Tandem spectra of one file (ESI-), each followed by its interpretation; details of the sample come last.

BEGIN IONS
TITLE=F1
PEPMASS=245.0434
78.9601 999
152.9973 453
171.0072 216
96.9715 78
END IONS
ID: The ion is C6H14O8P-. This scan alone may not settle the call. Retention 5.8 min.

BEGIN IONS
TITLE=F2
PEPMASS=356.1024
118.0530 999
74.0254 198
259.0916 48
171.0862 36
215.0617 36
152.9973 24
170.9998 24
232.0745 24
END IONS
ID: Low-mass fragments fit 74.0254 C2H4NO2-. Often a marker: 74.0254 (glycinate); isomers are possible. No formula scored well. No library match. Retention 5.8 min.

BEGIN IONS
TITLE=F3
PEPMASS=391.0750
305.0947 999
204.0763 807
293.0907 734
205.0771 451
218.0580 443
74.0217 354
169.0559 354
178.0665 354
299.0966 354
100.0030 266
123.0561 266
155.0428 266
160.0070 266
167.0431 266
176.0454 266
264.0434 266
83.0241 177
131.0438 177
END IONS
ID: Low-mass fragments fit 100.0030 C3H2NO3-, 83.0241 C3H3N2O-. No formula scored well. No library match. Retention 5.8 min.

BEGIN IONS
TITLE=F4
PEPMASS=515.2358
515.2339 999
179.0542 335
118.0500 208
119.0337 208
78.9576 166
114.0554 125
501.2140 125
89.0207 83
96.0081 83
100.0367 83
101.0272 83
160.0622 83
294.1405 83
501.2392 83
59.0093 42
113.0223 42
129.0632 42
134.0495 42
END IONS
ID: Low-mass fragments fit 118.0500 C4H8NO3-, 114.0554 C5H8NO2-. No formula scored well. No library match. Retention 5.8 min.

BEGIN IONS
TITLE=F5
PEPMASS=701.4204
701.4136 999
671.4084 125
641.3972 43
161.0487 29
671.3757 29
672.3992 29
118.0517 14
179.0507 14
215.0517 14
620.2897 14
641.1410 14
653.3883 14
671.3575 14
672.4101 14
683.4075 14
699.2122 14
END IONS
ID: Mass differences fit H2O to 683.4075, CH2O to 671.4084, C2H4O2 to 641.3972. Low-mass fragments fit 118.0517 C4H8NO3-. Candidate ion formulas, none certain: C35H61N2O12- 0.20. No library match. Retention 5.8 min.

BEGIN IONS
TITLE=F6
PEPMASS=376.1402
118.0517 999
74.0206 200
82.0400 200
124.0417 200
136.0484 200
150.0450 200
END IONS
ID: Best ion formula, uncertain: C19H22NO7-. Retention 5.9 min.

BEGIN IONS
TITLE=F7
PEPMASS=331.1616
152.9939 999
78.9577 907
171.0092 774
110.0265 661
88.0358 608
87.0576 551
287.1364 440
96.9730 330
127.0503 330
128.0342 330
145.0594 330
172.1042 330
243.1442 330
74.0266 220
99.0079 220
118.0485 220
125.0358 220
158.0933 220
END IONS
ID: Best ion formula, uncertain: C13H23N4O6-. This spectrum alone may not be enough to confirm it. The spectrum may be mixed. Retention 5.9 min.

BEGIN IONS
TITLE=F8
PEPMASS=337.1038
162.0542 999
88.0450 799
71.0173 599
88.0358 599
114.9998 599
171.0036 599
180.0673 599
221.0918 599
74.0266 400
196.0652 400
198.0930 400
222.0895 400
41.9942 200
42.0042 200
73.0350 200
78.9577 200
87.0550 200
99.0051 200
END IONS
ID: Ion C15H17N2O7-, likely [M-H]- of C15H18N2O7; structure open. Retention 5.9 min.

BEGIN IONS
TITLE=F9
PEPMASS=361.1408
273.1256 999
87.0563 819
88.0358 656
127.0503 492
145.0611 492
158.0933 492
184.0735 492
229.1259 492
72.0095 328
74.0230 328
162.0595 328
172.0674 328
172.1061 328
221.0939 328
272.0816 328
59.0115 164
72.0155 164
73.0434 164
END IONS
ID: Low-mass fragments fit 145.0611 C5H9N2O3-, 87.0563 C3H7N2O-, 72.0095 C2H2NO2-. No formula scored well. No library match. Retention 5.9 min.

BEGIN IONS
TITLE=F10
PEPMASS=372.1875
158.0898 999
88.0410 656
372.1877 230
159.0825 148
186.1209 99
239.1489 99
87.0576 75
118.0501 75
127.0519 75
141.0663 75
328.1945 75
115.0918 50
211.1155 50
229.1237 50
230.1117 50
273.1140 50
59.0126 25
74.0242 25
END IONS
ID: Best ion formula, uncertain: C15H26N5O6-. This scan alone may not settle the call. Retention 5.9 min.

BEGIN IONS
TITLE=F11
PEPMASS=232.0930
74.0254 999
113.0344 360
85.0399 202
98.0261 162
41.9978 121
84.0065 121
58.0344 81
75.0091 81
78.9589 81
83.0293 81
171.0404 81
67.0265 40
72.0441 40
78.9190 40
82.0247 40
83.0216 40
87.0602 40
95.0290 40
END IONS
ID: Best ion formula, uncertain: C8H14N3O5-. Likely class: Carboxylic acids and derivatives. Retention 5.9 min.

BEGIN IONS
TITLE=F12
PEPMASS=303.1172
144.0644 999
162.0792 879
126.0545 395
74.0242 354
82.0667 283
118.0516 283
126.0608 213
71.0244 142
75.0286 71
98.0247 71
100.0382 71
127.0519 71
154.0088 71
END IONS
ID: Low-mass fragments fit 118.0516 C4H8NO3-, 98.0247 C4H4NO2-, 82.0667 C5H8N-, 74.0242 C2H4NO2-, 71.0244 C2H3N2O-. Often a marker: 74.0242 (glycinate); isomers are possible. No formula scored well. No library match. Retention 5.9 min.

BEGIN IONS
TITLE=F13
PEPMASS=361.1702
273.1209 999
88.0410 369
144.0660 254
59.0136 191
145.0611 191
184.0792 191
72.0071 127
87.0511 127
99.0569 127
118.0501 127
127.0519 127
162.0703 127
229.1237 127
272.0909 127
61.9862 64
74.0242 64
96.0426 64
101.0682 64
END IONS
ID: Low-mass fragments fit 145.0611 C5H9N2O3-, 144.0660 C6H10NO3-, 99.0569 C4H7N2O-, 88.0410 C3H6NO2-, 59.0136 C2H3O2-. No formula scored well. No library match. Retention 5.9 min.

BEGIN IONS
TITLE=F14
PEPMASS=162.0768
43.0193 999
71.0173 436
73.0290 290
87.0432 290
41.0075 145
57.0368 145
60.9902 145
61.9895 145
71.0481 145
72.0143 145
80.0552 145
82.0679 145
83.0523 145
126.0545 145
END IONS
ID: Mass differences fit 2 H2O to 126.0545. Best ion formula, uncertain: C6H12NO4-. Much of the strong signal is not assigned to this ion. Retention 5.9 min.

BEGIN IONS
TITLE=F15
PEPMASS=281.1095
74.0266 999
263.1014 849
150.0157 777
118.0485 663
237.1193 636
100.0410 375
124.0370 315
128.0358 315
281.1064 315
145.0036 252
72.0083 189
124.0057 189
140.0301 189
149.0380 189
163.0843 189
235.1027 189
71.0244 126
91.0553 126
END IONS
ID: Mass differences fit CO2 to 237.1193, CH2O2 to 235.1027. Low-mass fragments fit 100.0410 C4H6NO2-, 91.0553 C7H7-, 72.0083 C2H2NO2-, 71.0244 C2H3N2O-. No formula scored well. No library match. Retention 5.9 min.

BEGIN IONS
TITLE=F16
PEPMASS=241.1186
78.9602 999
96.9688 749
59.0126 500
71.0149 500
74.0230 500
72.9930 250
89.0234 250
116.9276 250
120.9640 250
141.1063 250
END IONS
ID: Low-mass fragments fit 89.0234 C3H5O3-, 72.9930 C2HO3-. Often a marker: 89.0234 (lactate); isomers are possible. No formula scored well. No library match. The spectrum may be mixed. Retention 5.9 min.

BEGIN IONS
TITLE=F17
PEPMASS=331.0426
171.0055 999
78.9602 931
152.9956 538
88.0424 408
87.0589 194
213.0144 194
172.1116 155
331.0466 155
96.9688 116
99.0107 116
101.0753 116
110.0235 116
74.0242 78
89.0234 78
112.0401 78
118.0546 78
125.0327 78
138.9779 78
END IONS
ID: Ion C9H16O11P-, likely [M-H]- of C9H17O11P; structure open. Retention 5.9 min.

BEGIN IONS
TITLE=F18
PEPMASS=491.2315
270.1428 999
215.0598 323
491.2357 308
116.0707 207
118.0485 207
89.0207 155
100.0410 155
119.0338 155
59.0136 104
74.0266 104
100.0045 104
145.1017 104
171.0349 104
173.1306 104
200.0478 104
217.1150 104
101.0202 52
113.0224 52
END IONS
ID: Low-mass fragments fit 145.1017 C11H13-, 116.0707 C5H10NO2-, 100.0410 C4H6NO2-, 100.0045 C3H2NO3-, 59.0136 C2H3O2-. No formula scored well. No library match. Retention 5.9 min.

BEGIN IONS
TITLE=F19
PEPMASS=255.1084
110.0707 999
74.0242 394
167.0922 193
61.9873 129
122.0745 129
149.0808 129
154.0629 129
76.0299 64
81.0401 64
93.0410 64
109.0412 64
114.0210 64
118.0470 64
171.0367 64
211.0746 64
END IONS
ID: The ion is C10H15N4O4-. Retention 5.9 min.

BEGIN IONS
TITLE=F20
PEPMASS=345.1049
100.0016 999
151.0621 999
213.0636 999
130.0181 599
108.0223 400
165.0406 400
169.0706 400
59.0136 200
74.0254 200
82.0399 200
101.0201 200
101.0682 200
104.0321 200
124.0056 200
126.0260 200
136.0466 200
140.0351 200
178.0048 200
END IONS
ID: Mass differences fit C5H8O4 to 213.0636, C6H12O6 to 165.0406. Low-mass fragments fit 140.0351 C6H6NO3-, 82.0399 C3H4N3-, 74.0254 C2H4NO2-, 59.0136 C2H3O2-. Often a marker: 74.0254 (glycinate); isomers are possible. No formula scored well. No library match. Retention 5.9 min.

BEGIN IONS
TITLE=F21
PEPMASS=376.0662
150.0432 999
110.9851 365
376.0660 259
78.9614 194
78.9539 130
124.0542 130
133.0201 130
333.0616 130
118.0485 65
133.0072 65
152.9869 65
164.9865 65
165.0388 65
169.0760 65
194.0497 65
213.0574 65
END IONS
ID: Mass differences fit HNCO to 333.0616. [M-H]- of C11H16N5O8P; a weak lead is COP(=O)(O)OC1C(CO)OC(n2cnc3c(=O)[nH]c(N)nc32)C1O or something close to it. Retention 5.9 min.
Possible structures for C11H16N5O8P [M-H]- (probability): 0.25 COP(=O)(O)OCC1OC(n2cnc3c(=O)[nH]c(N)nc32)C(O)C1O; 0.06 COP(=O)(O)OC1C(CO)OC(n2cnc3c(=O)[nH]c(N)nc32)C1O; 0.69 not listed

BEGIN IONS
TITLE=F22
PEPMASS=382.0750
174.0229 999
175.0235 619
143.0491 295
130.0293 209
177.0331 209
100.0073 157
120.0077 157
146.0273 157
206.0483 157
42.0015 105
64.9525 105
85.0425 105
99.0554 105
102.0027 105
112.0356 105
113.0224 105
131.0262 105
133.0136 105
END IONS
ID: Candidate ion formulas, none certain: C12H20N3O7S2- 0.09. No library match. Retention 5.9 min.

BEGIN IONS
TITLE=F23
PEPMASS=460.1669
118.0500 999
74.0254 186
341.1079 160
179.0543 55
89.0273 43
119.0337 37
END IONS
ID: Best ion formula, uncertain: C16H30NO14-. Retention 5.9 min.

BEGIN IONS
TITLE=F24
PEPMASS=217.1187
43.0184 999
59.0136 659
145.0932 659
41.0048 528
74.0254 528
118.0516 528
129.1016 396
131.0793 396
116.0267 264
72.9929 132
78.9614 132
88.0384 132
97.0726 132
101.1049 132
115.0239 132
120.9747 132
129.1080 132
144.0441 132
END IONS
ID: Best ion formula, uncertain: C9H17N2O4-. Retention 5.9 min.

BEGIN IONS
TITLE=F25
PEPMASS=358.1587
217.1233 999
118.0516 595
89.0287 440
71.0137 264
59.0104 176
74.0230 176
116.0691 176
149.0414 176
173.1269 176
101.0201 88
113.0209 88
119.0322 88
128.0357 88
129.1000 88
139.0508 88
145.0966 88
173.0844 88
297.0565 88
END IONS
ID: Low-mass fragments fit 139.0508 C6H7N2O2-, 128.0357 C5H6NO3-, 118.0516 C4H8NO3-, 71.0137 C3H3O2-. No formula scored well. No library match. Retention 5.9 min.

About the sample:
Species: Homo sapiens
Acquired on: ABI Sciex 6600 TripleTOF
Genotype: circLARP2 knockout
Strain: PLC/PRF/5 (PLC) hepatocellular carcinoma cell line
Material: Cultured cells
This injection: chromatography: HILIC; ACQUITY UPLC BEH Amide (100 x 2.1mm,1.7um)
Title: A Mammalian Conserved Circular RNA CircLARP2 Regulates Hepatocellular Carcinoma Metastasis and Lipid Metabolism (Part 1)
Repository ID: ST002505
